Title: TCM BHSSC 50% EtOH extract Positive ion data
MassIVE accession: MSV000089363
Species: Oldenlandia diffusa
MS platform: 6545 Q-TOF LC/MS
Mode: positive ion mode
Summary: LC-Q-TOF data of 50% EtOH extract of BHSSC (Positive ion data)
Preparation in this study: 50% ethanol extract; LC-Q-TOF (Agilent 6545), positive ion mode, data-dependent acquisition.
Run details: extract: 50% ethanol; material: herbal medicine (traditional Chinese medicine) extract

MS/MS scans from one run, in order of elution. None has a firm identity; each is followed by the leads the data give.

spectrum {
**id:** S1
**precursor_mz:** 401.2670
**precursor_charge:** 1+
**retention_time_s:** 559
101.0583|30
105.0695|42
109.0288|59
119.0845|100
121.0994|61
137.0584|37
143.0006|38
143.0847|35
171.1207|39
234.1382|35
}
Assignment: Ion formula probably C25H37O4+.
Annotated peaks: 101.0583: C5H9O2+; 105.0695: C8H9+; 109.0288: C6H5O2+; 119.0845: C9H11+; 137.0584: C8H9O2+; 143.0847: C11H11+
Structure candidates for C25H36O4 [M+H]+, most likely first: Ophiobolin A, CC(C)=CC1CC(C)C2(CCC3(C)CC4C(C(=O)CC4(C)O)C(C=O)=CCC32)O1 (31%); CC(C=O)=CC=CC(C)=C1C(=O)CC2C1(C)CCC1C(C)(CO)C(O)CCC21C (4%); not listed (65%)

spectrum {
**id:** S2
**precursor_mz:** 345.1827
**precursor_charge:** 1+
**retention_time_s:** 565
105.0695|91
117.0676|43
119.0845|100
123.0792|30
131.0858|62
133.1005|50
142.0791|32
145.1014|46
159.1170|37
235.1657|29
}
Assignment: Fragments with one fitting formula: 159.1170 C12H15+, 145.1014 C11H13+, 131.0858 C10H11+, 105.0695 C8H9+.

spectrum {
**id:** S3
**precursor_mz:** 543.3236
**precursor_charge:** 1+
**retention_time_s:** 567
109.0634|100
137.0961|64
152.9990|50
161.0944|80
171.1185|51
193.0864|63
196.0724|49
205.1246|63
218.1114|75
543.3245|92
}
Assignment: Not annotated.
